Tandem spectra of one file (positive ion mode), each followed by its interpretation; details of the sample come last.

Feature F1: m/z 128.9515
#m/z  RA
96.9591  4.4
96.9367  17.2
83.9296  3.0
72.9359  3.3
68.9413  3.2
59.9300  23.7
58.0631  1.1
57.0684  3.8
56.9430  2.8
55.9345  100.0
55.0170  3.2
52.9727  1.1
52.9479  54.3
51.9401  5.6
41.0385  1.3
Likely inorganic or metal-containing ion.

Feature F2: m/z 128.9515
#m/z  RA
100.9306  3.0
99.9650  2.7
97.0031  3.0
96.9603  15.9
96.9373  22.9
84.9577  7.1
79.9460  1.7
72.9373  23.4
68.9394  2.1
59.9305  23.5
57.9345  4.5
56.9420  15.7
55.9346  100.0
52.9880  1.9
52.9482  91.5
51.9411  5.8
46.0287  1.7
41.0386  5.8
Likely inorganic or metal-containing ion.

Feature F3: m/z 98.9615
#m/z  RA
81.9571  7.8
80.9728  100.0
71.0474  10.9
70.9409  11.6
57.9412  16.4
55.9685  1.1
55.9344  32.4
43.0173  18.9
Likely inorganic or metal-containing ion.

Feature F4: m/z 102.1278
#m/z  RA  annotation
102.1281  62.5  C6H16N+ (precursor)
87.0674  1.5
74.0968  62.7  C4H12N+ (loss of C2H4)
73.9347  1.7
72.0813  28.1  C4H10N+ (loss of C2H6)
72.0440  4.2
58.9444  1.7
58.0655  100.0  C3H8N+ (loss of C3H8)
57.0701  9.1  C4H9+ (loss of C2H7N)
46.0656  43.9  C2H8N+ (loss of C4H8)
46.0291  11.2
44.0499  16.1  C2H6N+ (loss of C4H10)
42.0412  1.7
41.0387  12.4  C3H5+ (loss of C3H11N)
[M+H]+ of C6H15N, probably Triethylamine, CCN(CC)CC. Likely class: Organonitrogen compounds.
Structure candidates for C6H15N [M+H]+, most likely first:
Triethylamine, CCN(CC)CC, p=0.80
not listed, p=0.20

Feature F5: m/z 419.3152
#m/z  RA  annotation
401.2407  3.7
378.1703  6.6
373.1682  2.0
355.0682  3.9
350.8903  6.4
324.8507  8.3
294.7990  4.4
287.1329  1.9
278.1223  6.4
221.8820  7.7
149.0236  25.8  C8H5O3+
86.1046  11.4
85.1021  39.2
72.0883  11.4
71.0856  100.0  C5H11+
57.0703  81.8  C4H9+
43.0543  10.9  C3H7+
41.0380  4.0
Tentative composition C26H43O4+. The call may need more than this one scan.

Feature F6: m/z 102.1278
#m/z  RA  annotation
102.1277  66.0  C6H16N+ (precursor)
74.0969  42.7  C4H12N+ (loss of C2H4)
74.0600  2.5
72.0813  14.0  C4H10N+ (loss of C2H6)
72.0443  2.2
58.0655  100.0  C3H8N+ (loss of C3H8)
57.9341  4.8
57.0700  4.3  C4H9+ (loss of C2H7N)
46.0657  48.8  C2H8N+ (loss of C4H8)
46.0298  5.2
44.0504  13.9  C2H6N+ (loss of C4H10)
41.0391  13.1  C3H5+ (loss of C3H11N)
[M+H]+ of C6H15N, probably Triethylamine, CCN(CC)CC. Likely class: Organonitrogen compounds.
Structure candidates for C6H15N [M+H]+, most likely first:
Triethylamine, CCN(CC)CC, p=0.80
not listed, p=0.20

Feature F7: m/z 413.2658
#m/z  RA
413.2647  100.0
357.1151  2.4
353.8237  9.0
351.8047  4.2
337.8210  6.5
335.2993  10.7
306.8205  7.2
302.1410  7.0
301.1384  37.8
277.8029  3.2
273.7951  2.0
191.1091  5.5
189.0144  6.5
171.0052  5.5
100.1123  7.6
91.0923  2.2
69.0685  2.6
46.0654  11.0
[M+Na]+ of C24H38O4; a weak lead is Diisooctyl phthalate, CC(C)CCCCCOC(=O)c1ccccc1C(=O)OCCCCCC(C)C or something close to it.

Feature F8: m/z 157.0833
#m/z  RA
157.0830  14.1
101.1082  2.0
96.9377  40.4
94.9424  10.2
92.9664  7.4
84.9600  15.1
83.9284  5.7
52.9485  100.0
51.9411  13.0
Likely inorganic or metal-containing ion.

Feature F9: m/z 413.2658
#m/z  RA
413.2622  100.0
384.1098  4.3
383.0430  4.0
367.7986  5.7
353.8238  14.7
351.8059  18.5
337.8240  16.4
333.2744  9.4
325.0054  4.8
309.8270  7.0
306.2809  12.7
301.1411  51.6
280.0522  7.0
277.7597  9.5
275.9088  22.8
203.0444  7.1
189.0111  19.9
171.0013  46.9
[M+Na]+ of C24H38O4; a weak lead is Diisooctyl phthalate, CC(C)CCCCCOC(=O)c1ccccc1C(=O)OCCCCCC(C)C or something close to it.

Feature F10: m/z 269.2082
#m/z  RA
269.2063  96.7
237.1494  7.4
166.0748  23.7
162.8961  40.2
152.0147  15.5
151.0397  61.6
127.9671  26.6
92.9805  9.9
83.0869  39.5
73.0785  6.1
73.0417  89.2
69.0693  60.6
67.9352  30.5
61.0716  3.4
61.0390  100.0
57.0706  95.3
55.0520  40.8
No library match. No formula scored well. Low-mass fragments fit 69.0693 C5H9+, 57.0706 C4H9+.

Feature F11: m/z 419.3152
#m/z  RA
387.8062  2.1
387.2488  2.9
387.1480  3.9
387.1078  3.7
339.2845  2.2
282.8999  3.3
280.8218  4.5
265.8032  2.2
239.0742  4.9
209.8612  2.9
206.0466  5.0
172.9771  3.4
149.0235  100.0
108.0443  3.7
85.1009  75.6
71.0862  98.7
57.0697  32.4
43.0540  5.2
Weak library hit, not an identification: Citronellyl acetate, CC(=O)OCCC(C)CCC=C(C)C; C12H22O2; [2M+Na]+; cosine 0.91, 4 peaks. Formula candidates: C26H43O4+, score 0.79. Top candidate: [M+H]+ of C26H42O4. Assuming C26H43O4+: peaks explained: 149.0235 C8H5O3+, 85.1009 C6H13+, 71.0862 C5H11+, 57.0697 C4H9+, 43.0540 C3H7+.

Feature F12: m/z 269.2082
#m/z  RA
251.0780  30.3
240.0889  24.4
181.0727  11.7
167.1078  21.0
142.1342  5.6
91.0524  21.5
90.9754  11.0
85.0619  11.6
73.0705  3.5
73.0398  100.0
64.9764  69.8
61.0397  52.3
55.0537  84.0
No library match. No formula scored well. Low-mass fragments fit 55.0537 C4H7+.

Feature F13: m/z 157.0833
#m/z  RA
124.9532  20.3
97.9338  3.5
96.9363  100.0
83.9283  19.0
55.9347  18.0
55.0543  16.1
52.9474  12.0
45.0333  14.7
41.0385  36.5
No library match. No formula scored well. Low-mass fragments fit 45.0333 C2H5O+.

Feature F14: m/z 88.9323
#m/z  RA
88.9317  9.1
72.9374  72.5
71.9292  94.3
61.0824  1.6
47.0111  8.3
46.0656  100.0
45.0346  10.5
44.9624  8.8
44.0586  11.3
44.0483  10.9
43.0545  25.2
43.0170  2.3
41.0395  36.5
Reads as iron adduct ion (FeHO2+).

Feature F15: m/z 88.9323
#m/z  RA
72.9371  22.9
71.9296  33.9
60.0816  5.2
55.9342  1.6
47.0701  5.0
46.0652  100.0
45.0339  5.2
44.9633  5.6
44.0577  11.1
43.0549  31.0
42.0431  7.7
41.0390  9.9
Reads as iron adduct ion (FeHO2+).

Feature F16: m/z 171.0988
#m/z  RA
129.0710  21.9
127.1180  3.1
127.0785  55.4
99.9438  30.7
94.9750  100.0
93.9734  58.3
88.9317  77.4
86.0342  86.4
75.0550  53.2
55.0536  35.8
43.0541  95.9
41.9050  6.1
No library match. No formula scored well. Low-mass fragments fit 43.0541 C3H7+.

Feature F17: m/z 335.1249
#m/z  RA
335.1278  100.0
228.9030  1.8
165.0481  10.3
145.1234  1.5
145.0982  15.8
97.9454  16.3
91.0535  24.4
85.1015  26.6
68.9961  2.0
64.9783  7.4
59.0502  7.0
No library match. No formula scored well. Low-mass fragments fit 91.0535 C7H7+, 85.1015 C6H13+. Often a marker: 91.0535 (benzyl or tropylium); isomers are possible.

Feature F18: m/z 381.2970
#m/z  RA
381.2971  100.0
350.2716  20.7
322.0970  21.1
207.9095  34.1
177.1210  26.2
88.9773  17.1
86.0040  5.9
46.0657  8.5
Tentative composition C21H42NaO4+.

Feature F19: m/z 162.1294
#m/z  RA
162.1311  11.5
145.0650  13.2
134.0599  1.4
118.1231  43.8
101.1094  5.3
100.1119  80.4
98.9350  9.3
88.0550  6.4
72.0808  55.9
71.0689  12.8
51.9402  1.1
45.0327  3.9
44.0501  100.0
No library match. No formula scored well. Low-mass fragments fit 100.1119 C6H14N+, 72.0808 C4H10N+, 44.0501 C2H6N+.

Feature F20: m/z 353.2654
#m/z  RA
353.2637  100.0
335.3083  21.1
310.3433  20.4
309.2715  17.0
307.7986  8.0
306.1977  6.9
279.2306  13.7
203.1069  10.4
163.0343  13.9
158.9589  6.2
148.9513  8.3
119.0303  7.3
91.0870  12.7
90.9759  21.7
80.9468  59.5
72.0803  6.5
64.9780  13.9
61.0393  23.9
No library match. No formula scored well. Low-mass fragments fit 91.0870 C3H11N2O+, 72.0803 C4H10N+.

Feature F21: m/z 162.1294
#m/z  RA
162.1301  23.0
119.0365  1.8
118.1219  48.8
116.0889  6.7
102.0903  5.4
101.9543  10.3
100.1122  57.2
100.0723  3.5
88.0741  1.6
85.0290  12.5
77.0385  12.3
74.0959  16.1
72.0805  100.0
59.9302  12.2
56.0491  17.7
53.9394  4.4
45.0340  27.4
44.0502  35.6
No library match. No formula scored well. Low-mass fragments fit 100.1122 C6H14N+, 77.0385 C6H5+, 74.0959 C4H12N+, 72.0805 C4H10N+, 44.0502 C2H6N+.

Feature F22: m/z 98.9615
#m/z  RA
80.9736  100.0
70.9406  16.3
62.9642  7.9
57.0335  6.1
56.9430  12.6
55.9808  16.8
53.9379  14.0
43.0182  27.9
Likely inorganic or metal-containing ion.

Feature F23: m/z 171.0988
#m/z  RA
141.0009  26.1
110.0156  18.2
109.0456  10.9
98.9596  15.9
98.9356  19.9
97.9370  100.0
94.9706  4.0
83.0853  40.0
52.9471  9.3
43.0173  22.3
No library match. No formula scored well.

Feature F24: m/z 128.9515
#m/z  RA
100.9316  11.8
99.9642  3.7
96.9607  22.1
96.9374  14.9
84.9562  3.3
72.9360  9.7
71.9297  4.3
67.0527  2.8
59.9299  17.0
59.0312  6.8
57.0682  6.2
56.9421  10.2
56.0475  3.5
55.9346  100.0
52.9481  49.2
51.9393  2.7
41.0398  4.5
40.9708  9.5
Likely inorganic or metal-containing ion.

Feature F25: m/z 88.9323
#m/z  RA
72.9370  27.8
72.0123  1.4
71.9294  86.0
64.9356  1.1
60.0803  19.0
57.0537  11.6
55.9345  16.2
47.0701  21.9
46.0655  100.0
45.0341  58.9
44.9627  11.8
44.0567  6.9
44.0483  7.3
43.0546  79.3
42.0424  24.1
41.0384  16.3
Reads as iron adduct ion (FeHO2+).

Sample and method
Organism or sample type: Homo sapiens
Acquired on: 6545 Q-TOF LC/MS
Data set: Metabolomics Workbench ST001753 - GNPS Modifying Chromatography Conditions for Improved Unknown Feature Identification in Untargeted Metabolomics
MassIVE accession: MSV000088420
